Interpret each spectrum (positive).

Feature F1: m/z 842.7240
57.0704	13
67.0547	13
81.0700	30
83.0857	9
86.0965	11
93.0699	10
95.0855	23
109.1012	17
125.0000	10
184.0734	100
Fragments with one fitting formula: 109.1012 C8H13+, 95.0855 C7H11+, 93.0699 C7H9+, 86.0965 C5H12N+, 83.0857 C6H11+, 81.0700 C6H9+, 67.0547 C5H7+, 57.0704 C4H9+. No formula scored well. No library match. It comes off at 7.0 min.

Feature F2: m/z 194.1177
58.0656	11	C3H8N+
73.0287	8	C3H5O2+
89.0598	19
131.9511	5
133.0856	6
135.0441	39	C8H7O2+ loss of C3H9N
138.0663	10
149.9615	6
177.0911	8	C11H13O2+ loss of NH3
194.1177	100	C11H16NO2+ (precursor)
C11H16NO2+; most likely C11H15NO2 as [M+H]+. No structure assigned. It comes off at 10.0 min.

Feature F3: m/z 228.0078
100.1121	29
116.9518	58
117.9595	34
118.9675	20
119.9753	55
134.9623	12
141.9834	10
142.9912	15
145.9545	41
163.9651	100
Likely inorganic or metal-containing ion. It comes off at 8.3 min.

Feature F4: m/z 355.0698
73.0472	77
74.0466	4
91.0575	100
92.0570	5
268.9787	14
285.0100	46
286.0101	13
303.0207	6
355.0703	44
Likely siloxane background ion. It comes off at 6.7 min.

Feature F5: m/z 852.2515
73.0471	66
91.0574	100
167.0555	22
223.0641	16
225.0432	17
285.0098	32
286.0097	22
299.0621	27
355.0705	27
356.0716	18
No formula scored well. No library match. It comes off at 8.0 min.

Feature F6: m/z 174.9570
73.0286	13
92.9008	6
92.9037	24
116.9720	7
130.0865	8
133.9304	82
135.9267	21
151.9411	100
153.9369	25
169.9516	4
Likely inorganic or metal-containing ion. It comes off at 8.2 min.

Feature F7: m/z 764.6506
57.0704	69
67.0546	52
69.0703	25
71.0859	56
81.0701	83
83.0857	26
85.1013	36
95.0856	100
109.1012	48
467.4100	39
Fragments with one fitting formula: 109.1012 C8H13+, 95.0856 C7H11+, 85.1013 C6H13+, 83.0857 C6H11+, 81.0701 C6H9+, 71.0859 C5H11+, 69.0703 C5H9+, 67.0546 C5H7+, 57.0704 C4H9+. No formula scored well. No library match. It comes off at 8.1 min.

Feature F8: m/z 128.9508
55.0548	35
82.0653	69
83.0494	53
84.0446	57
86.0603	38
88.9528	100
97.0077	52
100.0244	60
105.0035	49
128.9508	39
No formula scored well. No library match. It comes off at 9.6 min.

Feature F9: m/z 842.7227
57.0704	43	C4H9+
67.0547	52	C5H7+
71.0859	35	C5H11+
81.0701	78	C6H9+
93.0700	37	C7H9+
95.0857	100	C7H11+
107.0857	26	C8H11+
109.1012	53	C8H13+
121.1013	28	C9H13+
123.1168	27	C9H15+
Ion formula probably C53H96NO6+. It comes off at 7.5 min.

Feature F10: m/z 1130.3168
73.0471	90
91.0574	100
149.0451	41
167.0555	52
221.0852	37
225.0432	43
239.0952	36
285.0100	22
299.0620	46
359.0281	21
Likely siloxane background ion. It comes off at 7.6 min.

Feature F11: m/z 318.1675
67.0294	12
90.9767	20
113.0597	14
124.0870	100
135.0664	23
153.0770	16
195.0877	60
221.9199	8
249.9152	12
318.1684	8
Fragments with one fitting formula: 135.0664 C6H7N4+, 124.0870 C6H10N3+, 113.0597 C6H9O2+, 67.0294 C3H3N2+. Tentative formulas, best first: C14H20N7O2+ (score 0.32, explains 58%). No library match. It comes off at 8.1 min.

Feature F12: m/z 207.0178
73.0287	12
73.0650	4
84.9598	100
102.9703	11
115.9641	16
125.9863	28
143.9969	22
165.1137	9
Likely inorganic or metal-containing ion. It comes off at 8.3 min.

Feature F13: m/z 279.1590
57.0704	16	C4H9+
71.0097	7
80.9480	18
149.0235	100	C8H5O3+
150.0268	10
198.1846	8
C16H23O4+; most likely C16H22O4 as [M+H]+. No structure assigned. It comes off at 9.9 min.
Possible structures for C16H22O4 [M+H]+ (probability): Dibutyl phthalate, CCCCOC(=O)c1ccccc1C(=O)OCCCC: 0.30; Diisobutyl phthalate, CC(C)COC(=O)c1ccccc1C(=O)OCC(C)C: 0.06; something else: 0.64

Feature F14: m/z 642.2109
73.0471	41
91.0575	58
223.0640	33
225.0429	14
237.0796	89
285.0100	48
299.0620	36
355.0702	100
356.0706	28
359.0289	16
Likely siloxane background ion. It comes off at 7.6 min.

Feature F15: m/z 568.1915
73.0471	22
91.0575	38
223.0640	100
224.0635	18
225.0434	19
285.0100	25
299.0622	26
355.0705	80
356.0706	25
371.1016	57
Likely siloxane background ion. It comes off at 6.7 min.

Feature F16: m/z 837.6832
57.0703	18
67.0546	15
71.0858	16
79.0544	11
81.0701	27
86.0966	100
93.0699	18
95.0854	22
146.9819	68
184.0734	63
Fragments with one fitting formula: 95.0854 C7H11+, 93.0699 C7H9+, 86.0966 C5H12N+, 81.0701 C6H9+, 79.0544 C6H7+, 71.0858 C5H11+, 67.0546 C5H7+, 57.0703 C4H9+. No formula scored well. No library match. It comes off at 8.2 min.

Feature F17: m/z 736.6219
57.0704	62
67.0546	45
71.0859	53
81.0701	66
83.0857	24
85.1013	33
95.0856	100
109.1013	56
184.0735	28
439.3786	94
Fragments with one fitting formula: 109.1013 C8H13+, 95.0856 C7H11+, 85.1013 C6H13+, 83.0857 C6H11+, 81.0701 C6H9+, 71.0859 C5H11+, 67.0546 C5H7+, 57.0704 C4H9+. Tentative formulas, best first: C48H82NO4+ (score 0.10, explains 96%). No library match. It comes off at 8.1 min.

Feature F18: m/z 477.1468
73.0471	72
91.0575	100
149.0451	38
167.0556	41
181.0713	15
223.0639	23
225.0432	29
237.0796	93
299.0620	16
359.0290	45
Likely siloxane background ion. It comes off at 6.9 min.

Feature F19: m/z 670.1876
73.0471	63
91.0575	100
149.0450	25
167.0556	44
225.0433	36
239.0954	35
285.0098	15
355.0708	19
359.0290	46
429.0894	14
Likely siloxane background ion. It comes off at 8.0 min.

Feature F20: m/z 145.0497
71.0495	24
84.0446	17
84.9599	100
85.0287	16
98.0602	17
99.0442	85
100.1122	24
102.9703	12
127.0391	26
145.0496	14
The ion is C6H9O4+. It comes off at 9.9 min.

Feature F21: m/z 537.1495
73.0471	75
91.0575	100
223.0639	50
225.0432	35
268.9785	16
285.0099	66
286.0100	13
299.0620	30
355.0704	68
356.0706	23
Likely siloxane background ion. It comes off at 6.7 min.

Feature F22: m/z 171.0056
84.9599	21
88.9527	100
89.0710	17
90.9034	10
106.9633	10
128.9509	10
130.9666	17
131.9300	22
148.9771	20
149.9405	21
Likely inorganic or metal-containing ion. It comes off at 8.4 min.

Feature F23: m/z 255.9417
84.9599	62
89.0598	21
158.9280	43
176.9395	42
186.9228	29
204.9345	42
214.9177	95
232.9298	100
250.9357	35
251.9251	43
Likely inorganic or metal-containing ion. It comes off at 8.3 min.

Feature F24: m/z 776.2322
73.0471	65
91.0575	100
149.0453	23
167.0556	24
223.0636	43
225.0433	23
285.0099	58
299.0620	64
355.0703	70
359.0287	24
No formula scored well. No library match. It comes off at 7.7 min.

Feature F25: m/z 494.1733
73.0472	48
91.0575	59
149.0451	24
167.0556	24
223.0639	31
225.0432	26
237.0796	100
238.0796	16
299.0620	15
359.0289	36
Likely siloxane background ion. It comes off at 6.9 min.

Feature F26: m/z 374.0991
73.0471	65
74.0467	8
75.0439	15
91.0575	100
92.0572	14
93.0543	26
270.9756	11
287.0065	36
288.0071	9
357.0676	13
Fragments with one fitting formula: 93.0543 C3H9O3+, 75.0439 C3H7O2+. No formula scored well. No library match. It comes off at 6.7 min.

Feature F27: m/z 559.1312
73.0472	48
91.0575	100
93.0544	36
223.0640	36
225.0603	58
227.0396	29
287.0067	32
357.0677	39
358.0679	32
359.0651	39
Fragments with one fitting formula: 93.0544 C3H9O3+. No formula scored well. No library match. It comes off at 6.7 min.

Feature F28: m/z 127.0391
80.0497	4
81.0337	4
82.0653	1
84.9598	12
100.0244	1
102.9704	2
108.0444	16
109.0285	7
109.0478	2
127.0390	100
The ion is C6H7O3+. It comes off at 9.1 min.

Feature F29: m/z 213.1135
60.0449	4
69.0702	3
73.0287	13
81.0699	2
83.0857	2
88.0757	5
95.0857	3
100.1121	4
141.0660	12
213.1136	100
Ion formula probably C12H13N4+. Another ion of the same compound would help confirm this. It comes off at 8.1 min.

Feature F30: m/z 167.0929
59.0609	7	C2H7N2+
109.0761	11	C6H9N2+ loss of CH2N2O
111.0918	6	C6H11N2+ loss of CN2O
122.0714	6	C6H8N3+ loss of CH3NO
124.0871	16	C6H10N3+ loss of HNCO
125.0823	100	C5H9N4+ loss of C2H2O
126.0856	7
126.1026	5
150.1028	14
167.0929	10	C7H11N4O+ (precursor)
C7H11N4O+; most likely C7H10N4O as [M+H]+. No structure assigned. It comes off at 7.7 min.
Possible structures for C7H10N4O [M+H]+ (probability): CC(=O)Nc1nc(C)nc(C)n1 (in silico): 0.09; CC(=O)Nc1nnc(C)c(C)n1 (in silico): 0.05; N-(4-amino-2-methylpyrimidin-5-yl)acetamide, CC(=O)Nc1cnc(C)nc1N: 0.04; something else: 0.82

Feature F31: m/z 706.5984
57.0704	54	C4H9+
67.0546	40	C5H7+
69.0703	24	C5H9+
71.0859	54	C5H11+
81.0702	72	C6H9+
85.1014	27	C6H13+
93.0700	21	C7H9+
95.0856	100	C7H11+
109.1015	26	C8H13+
411.3468	26	C25H47O4+
C43H80NO6+; most likely C43H76O6 as [M+NH4]+. No structure assigned. Class: Glycerolipids. It comes off at 7.7 min.

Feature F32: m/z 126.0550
56.9653	3
80.0497	9	C5H6N+ loss of CH2O2
81.0337	8	C5H5O+ loss of CH3NO
84.9599	60
102.9703	8
108.0445	47	C6H6NO+ loss of H2O
109.0285	9	C6H5O2+ loss of NH3
109.0478	3
126.0550	100	C6H8NO2+ (precursor)
C6H8NO2+; most likely C6H7NO2 as [M+H]+. No structure assigned. It comes off at 9.9 min.
Possible structures for C6H7NO2 [M+H]+ (probability): 4-aminobenzene-1,3-diol, Nc1ccc(O)cc1O: 0.07; 4-Aminocatechol, Nc1ccc(O)c(O)c1: 0.07; 3-aminobenzene-1,2-diol, Nc1cccc(O)c1O: 0.07; 2-aminobenzene-1,3-diol, Nc1c(O)cccc1O: 0.05; aminohydroquinone, Nc1cc(O)ccc1O: 0.04; something else: 0.70

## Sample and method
Acquired on: Q Exactive
Method: solvent blank
Run type: blank
